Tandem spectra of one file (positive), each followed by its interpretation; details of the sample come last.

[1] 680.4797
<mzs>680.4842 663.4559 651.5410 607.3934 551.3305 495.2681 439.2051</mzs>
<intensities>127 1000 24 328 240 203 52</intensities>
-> Likely Tris(2,4-di-tert-butylphenyl)phosphate, CC(C)(C)c1ccc(OP(=O)(Oc2ccc(C(C)(C)C)cc2C(C)(C)C)Oc2ccc(C(C)(C)C)cc2C(C)(C)C)c(C(C)(C)C)c1 (C42H63O4P, [M+NH4]+). Retention time: 7.6 min.
Peaks: 439.2051 C26H32O4P+; 495.2681 C30H40O4P+; 551.3305 C34H48O4P+; 607.3934 C38H56O4P+ (loss of C4H11N); 663.4559 C42H64O4P+ (loss of NH3); 680.4842 precursor
Possible structures for C42H63O4P [M+NH4]+ (probability): Tris(2,4-di-tert-butylphenyl)phosphate, CC(C)(C)c1ccc(OP(=O)(Oc2ccc(C(C)(C)C)cc2C(C)(C)C)Oc2ccc(C(C)(C)C)cc2C(C)(C)C)c(C(C)(C)C)c1, p=0.73; tris(3,5-ditert-butylphenyl) phosphate, CC(C)(C)c1cc(OP(=O)(Oc2cc(C(C)(C)C)cc(C(C)(C)C)c2)Oc2cc(C(C)(C)C)cc(C(C)(C)C)c2)cc(C(C)(C)C)c1, p=0.04; something else, p=0.23

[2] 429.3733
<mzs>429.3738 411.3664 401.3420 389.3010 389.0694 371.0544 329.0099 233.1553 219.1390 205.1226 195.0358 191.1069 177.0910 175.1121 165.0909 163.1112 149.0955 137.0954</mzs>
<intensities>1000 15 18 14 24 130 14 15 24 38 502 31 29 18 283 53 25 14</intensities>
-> Ion C29H49O2+, likely [M+H]+ of C29H48O2; structure open. Retention time: 7.6 min.

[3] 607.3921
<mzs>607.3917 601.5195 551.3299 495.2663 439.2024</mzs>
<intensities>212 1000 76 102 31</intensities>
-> Ion formula probably C38H56O4P+. This scan alone may not settle the call. Much of the strong signal is not assigned to this ion. Retention time: 7.6 min.

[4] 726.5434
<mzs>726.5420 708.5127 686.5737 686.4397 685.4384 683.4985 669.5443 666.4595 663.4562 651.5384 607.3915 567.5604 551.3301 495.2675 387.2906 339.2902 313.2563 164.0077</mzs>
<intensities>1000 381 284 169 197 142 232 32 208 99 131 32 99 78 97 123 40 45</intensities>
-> The ion is C39H78NNaO7P+. Another ion of the same compound would help confirm this. Retention time: 7.6 min.

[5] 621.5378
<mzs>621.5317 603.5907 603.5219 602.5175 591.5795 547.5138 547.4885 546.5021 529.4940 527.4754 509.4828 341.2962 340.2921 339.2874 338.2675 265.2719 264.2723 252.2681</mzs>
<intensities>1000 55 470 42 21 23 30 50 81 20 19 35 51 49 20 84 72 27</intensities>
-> Ion formula probably C39H71O5+. What was isolated is the M+2 isotope of that ion. Retention time: 7.7 min.

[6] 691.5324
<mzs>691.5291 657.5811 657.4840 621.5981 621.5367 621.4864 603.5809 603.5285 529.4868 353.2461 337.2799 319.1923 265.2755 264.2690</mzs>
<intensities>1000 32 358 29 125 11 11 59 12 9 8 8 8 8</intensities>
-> Ion formula probably C43H72NaO5+. Retention time: 7.7 min.

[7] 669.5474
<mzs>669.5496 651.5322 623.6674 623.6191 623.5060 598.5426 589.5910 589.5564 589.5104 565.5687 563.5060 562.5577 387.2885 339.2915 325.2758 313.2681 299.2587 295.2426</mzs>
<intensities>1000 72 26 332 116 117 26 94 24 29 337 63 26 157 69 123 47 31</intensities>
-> Ion C43H73O5+, likely [M+H]+ of C43H72O5; structure open. Likely class: Glycerolipids. Retention time: 7.7 min.
Peaks: 295.2426 C22H31+; 299.2587 C18H35O3+; 325.2758 C20H37O3+; 339.2915 C21H39O3+; 387.2885 C25H39O3+; 563.5060 C36H67O4+; 623.5060 C41H67O4+ (loss of C2H6O); 651.5322 C43H71O4+ (loss of H2O); 669.5496 precursor

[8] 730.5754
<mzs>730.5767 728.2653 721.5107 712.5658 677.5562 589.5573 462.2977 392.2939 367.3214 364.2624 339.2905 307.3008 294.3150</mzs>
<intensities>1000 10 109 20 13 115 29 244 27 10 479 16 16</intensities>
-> A weak lead: PE O-36:2, C41H80NO7P, [M+H]+. Retention time: 7.7 min.
Peaks: 339.2905 C21H39O3+; 367.3214 C23H43O3+; 462.2977 C23H45NO6P+; 589.5573 C39H73O3+; 712.5658 C41H79NO6P+ (loss of H2O); 730.5767 precursor

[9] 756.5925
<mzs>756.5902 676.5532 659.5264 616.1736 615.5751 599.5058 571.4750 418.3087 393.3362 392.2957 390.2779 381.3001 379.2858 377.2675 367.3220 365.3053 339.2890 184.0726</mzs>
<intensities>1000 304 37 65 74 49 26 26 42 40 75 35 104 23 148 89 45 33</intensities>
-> The ion is C43H83NO7P+. Retention time: 7.7 min.
Peaks: 339.2890 C21H39O3+; 365.3053 C23H41O3+; 367.3220 C23H43O3+; 377.2675 C23H37O4+; 379.2858 C23H39O4+; 381.3001 C23H41O4+; 392.2957 C27H38NO+; 393.3362 C25H45O3+; 418.3087 C22H45NO4P+; 615.5751 C41H75O3+; 756.5902 precursor

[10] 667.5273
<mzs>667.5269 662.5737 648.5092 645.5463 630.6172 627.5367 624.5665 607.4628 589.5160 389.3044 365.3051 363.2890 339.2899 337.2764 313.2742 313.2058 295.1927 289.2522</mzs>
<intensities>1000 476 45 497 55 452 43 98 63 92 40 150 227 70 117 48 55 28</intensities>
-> Ion formula probably C41H72NaO5+. Retention time: 7.8 min.

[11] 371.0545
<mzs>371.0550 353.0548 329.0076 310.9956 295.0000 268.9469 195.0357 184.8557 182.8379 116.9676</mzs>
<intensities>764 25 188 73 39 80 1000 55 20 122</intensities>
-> Reads as metal adduct ion. Retention time: 7.9 min.

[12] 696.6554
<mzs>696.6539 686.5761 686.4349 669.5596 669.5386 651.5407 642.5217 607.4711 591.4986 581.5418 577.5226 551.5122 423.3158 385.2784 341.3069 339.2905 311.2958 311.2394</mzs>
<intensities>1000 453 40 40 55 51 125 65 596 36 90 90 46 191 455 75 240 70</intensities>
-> Ion formula probably C43H86NO5+. This scan alone may not settle the call. Retention time: 7.9 min.

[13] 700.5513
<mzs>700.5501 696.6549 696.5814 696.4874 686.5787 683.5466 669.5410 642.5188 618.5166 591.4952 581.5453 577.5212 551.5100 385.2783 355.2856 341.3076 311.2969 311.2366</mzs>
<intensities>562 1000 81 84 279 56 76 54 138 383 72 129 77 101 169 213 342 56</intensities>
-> Ion formula probably C43H74NO6+. Retention time: 7.9 min.

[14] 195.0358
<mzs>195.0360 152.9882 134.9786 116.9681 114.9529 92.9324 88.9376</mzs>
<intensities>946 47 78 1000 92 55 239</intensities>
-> Reads as inorganic or metal-containing ion. Retention time: 7.9 min.

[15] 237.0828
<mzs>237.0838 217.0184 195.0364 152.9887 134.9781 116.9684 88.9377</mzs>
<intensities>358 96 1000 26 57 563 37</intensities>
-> Probably not a sample metabolite as such: calcium adduct ion, CaC8H21O3S+. Retention time: 7.9 min.

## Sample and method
Species: Rattus norvegicus
Preparation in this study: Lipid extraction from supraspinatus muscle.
Health: rotator cuff tear
Material: supraspinatus muscle
Time: 30 days after surgery
Setting: right shoulder
Study: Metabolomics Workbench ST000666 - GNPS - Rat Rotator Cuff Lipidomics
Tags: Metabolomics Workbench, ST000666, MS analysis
